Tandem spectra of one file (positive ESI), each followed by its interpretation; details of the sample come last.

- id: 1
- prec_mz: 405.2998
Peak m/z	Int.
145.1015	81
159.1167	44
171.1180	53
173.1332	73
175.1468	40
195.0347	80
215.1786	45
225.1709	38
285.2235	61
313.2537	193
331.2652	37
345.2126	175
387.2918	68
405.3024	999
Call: Likely the lipid MG 22:5 (C25H40O4, [M+H]+). Retention 2.3 min.

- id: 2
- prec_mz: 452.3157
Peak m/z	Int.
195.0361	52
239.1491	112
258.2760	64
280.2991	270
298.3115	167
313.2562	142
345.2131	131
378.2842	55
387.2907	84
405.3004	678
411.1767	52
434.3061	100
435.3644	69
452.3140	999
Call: Best ion formula, uncertain: C22H47NO6P+. A better scan would help confirm this. Retention 2.3 min.
Assigned peaks: m/z 452.3140 C22H47NO6P+ precursor; m/z 298.3115 C19H40NO+; m/z 280.2991 C19H38N+

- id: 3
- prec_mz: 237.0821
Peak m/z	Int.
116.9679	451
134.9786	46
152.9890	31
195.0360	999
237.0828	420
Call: Reads as calcium adduct ion (CaC8H21O3S+). Retention 2.4 min.

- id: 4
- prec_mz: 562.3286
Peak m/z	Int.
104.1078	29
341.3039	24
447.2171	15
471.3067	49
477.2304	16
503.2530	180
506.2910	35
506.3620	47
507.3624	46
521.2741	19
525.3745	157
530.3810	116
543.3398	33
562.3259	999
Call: Best ion formula, uncertain: C26H54KNO7P+. This ion alone may not settle the call. Retention 2.5 min.

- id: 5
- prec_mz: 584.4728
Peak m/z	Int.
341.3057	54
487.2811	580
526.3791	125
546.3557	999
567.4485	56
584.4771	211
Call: The ion is C30H66NO9+. A better scan would help confirm this. Much of the strong signal is not assigned to this ion. Retention 2.5 min.

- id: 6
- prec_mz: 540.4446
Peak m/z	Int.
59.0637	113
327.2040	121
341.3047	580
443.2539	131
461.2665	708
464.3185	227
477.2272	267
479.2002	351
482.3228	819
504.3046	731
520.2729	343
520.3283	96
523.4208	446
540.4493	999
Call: Best ion formula, uncertain: C28H62NO8+. A better scan would help confirm this. Much of the strong signal is not assigned to this ion. Retention 2.5 min.

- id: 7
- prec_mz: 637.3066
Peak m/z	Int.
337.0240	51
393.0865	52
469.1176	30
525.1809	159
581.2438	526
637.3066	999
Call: Best ion formula, uncertain: C33H51O8P2+. This ion alone may not settle the call. Retention 2.6 min.
Assigned peaks: m/z 637.3066 C33H51O8P2+ precursor; m/z 581.2438 C29H43O8P2+; m/z 525.1809 C25H35O8P2+; m/z 469.1176 C21H27O8P2+; m/z 393.0865 C15H23O8P2+; m/z 337.0240 C11H15O8P2+

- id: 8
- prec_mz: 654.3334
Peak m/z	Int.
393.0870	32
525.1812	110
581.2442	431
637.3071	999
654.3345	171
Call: [M+NH4]+ of C33H50O8P2; best candidate, uncertain: CC(C)(C)c1ccc(OP2(=O)OCC3(CO2)COP(=O)(Oc2ccc(C(C)(C)C)cc2C(C)(C)C)OC3)c(C(C)(C)C)c1. Retention 2.6 min.
Assigned peaks: m/z 654.3345 C33H54NO8P2+ precursor; m/z 637.3071 C33H51O8P2+; m/z 581.2442 C29H43O8P2+; m/z 525.1812 C25H35O8P2+
Chance of each structure for C33H50O8P2 [M+NH4]+: CC(C)(C)c1ccc(OP2(=O)OCC3(CO2)COP(=O)(Oc2ccc(C(C)(C)C)cc2C(C)(C)C)OC3)c(C(C)(C)C)c1, p=63%; not listed, p=37%

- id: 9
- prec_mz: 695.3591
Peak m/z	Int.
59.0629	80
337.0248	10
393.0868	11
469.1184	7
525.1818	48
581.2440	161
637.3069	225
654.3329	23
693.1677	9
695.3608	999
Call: Best ion formula, uncertain: C35H57N2O8P2+. This ion alone may not settle the call. Retention 2.6 min.
Assigned peaks: m/z 695.3608 C35H57N2O8P2+ precursor; m/z 654.3329 C33H54NO8P2+; m/z 637.3069 C33H51O8P2+; m/z 581.2440 C29H43O8P2+; m/z 525.1818 C25H35O8P2+

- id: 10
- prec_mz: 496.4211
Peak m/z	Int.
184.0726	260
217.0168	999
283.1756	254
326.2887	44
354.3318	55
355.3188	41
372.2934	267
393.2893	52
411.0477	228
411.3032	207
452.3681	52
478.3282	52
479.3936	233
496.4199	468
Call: Best ion formula, uncertain: C26H58NO7+. Retention 2.7 min.

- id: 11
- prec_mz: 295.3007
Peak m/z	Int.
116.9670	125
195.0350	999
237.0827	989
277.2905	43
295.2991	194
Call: The ion is C20H39O+. May be an in-source fragment. Much of the strong signal is not assigned to this ion. Retention 2.7 min.

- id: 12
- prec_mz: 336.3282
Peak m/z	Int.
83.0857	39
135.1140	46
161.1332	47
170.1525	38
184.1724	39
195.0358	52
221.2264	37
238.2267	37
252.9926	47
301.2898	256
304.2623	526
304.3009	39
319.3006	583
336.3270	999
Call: Best ion formula, uncertain: C22H42NO+. A better scan would help confirm this. Retention 2.7 min.
Assigned peaks: m/z 336.3270 C22H42NO+ precursor; m/z 319.3006 C22H39O+; m/z 304.3009 C21H38N+; m/z 301.2898 C22H37+; m/z 221.2264 C16H29+; m/z 161.1332 C12H17+; m/z 83.0857 C6H11+

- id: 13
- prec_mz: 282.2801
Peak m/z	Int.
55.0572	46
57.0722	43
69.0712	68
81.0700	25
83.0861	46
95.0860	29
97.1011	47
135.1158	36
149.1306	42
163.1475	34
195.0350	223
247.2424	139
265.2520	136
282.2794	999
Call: The ion is C18H36NO+. Retention 2.7 min.

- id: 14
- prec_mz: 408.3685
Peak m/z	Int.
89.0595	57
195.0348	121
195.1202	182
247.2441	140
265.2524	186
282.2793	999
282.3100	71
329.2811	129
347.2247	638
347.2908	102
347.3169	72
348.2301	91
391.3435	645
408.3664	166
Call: Best ion formula, uncertain: C22H50NO5+. A better scan would help confirm this. Much of the strong signal is not assigned to this ion. Retention 2.7 min.

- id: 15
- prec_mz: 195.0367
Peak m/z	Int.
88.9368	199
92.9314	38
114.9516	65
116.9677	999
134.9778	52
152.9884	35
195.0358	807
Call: Likely inorganic or metal-containing ion. Retention 2.8 min.

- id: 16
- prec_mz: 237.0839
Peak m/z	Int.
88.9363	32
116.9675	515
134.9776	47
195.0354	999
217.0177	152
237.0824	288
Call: Reads as calcium adduct ion (CaC8H21O3S+). Retention 2.8 min.

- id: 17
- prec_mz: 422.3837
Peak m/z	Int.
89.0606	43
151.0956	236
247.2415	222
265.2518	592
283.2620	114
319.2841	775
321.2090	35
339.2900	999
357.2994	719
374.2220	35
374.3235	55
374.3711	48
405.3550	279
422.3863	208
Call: The ion is C23H52NO5+. A better scan would help confirm this. Much of the strong signal is not assigned to this ion. Retention 2.8 min.

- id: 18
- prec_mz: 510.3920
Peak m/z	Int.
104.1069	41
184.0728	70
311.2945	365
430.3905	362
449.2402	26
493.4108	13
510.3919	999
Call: Best ion formula, uncertain: C26H57NO6P+. Likely class: Glycerophospholipids. Retention 2.8 min.
Assigned peaks: m/z 510.3919 C26H57NO6P+ precursor; m/z 311.2945 C20H39O2+; m/z 184.0728 C5H15NO4P+; m/z 104.1069 C5H14NO+

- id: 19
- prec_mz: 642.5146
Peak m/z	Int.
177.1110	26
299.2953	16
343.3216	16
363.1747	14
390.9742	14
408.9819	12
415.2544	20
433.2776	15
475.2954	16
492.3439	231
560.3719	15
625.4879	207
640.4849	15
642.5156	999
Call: Best ion formula, uncertain: C33H72NO10+. The call may need more than this one scan. Retention 2.9 min.

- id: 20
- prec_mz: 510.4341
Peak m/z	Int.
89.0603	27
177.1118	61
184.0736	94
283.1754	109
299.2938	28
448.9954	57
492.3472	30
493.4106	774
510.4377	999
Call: [M+NH4]+ of C27H56O7; a weak lead is CCCCCCCCCCCCCCCOCCOCCOCCOCCOCCOCCO or something close to it. Retention 3.0 min.
Assigned peaks: m/z 510.4377 C27H60NO7+ precursor; m/z 493.4106 C27H57O7+; m/z 283.1754 C12H27O7+
Chance of each structure for C27H56O7 [M+NH4]+: CCCCCCCCCCCCCCCOCCOCCOCCOCCOCCOCCO, p=50%; not listed, p=50%

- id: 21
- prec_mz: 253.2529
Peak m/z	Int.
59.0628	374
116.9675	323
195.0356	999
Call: Best ion formula, uncertain: C17H33O+. May be an in-source fragment. Much of the strong signal is not assigned to this ion. Retention 3.2 min.

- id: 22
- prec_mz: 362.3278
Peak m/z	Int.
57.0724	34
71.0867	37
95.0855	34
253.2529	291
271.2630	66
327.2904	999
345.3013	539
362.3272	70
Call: Likely the lipid MG 17:0 (C20H40O4, [M+NH4]+). Retention 3.2 min.
Assigned peaks: m/z 362.3272 C20H44NO4+ precursor; m/z 345.3013 C20H41O4+; m/z 327.2904 C20H39O3+; m/z 271.2630 C17H35O2+; m/z 253.2529 C17H33O+

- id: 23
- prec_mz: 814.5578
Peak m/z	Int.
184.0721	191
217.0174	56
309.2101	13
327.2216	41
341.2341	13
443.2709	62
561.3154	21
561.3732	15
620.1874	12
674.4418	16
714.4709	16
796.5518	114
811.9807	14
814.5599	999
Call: C44H81NO10P+; most likely C44H80NO10P as [M+H]+. No structure assigned. Retention 3.2 min.
Assigned peaks: m/z 814.5599 C44H81NO10P+ precursor; m/z 796.5518 C44H79NO9P+; m/z 714.4709 C38H69NO9P+; m/z 674.4418 C35H65NO9P+; m/z 561.3732 C26H58O10P+; m/z 561.3154 C28H50O9P+; m/z 184.0721 C9H12O4+•

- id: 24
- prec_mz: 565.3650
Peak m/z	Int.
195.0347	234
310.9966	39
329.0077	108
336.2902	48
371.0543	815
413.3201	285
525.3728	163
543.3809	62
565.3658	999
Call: The ion is C29H54N2NaO5S+. This ion alone may not settle the call. Retention 3.3 min.

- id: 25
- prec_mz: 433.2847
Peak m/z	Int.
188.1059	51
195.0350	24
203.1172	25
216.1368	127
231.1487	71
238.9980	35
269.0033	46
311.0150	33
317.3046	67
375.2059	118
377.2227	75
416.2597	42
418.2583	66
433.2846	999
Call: The ion is C28H37N2O2+. Likely class: Quinolines and derivatives. Retention 3.4 min.
Assigned peaks: m/z 433.2846 C28H37N2O2+ precursor; m/z 416.2597 C28H34NO2+; m/z 377.2227 C24H29N2O2+; m/z 375.2059 C24H27N2O2+; m/z 231.1487 C14H19N2O+; m/z 203.1172 C12H15N2O+; m/z 188.1059 C12H14NO+

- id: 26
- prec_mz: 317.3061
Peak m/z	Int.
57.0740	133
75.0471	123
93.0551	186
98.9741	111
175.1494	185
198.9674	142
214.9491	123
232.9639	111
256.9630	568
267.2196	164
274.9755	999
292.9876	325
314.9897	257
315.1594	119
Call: Best ion formula, uncertain: C19H41O3+. Much of the strong signal is not assigned to this ion. Retention 3.4 min.

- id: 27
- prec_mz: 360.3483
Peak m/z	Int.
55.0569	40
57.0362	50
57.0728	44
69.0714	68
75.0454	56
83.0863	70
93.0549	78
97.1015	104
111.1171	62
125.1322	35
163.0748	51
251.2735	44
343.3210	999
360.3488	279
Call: A weak lead: MG O-18:1, C21H42O3, [M+NH4]+. Retention 3.5 min.
Assigned peaks: m/z 360.3488 C21H46NO3+ precursor; m/z 343.3210 C21H43O3+; m/z 251.2735 C18H35+; m/z 111.1171 C8H15+; m/z 97.1015 C7H13+; m/z 93.0549 C3H9O3+; m/z 83.0863 C6H11+

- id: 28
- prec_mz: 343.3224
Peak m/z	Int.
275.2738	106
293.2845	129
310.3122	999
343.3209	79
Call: Best ion formula, uncertain: C21H43O3+. Much of the strong signal is not assigned to this ion. Retention 3.6 min.

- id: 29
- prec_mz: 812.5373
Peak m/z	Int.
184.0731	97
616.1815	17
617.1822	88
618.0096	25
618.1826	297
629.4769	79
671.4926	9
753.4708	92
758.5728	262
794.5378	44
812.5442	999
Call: Best ion formula, uncertain: C42H80NNaO10P+. This ion alone may not settle the call. Retention 3.6 min.

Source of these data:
Source: Rattus norvegicus
Preparation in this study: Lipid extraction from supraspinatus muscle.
Time: 30 days after surgery
Health: rotator cuff tear
Material: supraspinatus muscle
Setting: right shoulder
Title: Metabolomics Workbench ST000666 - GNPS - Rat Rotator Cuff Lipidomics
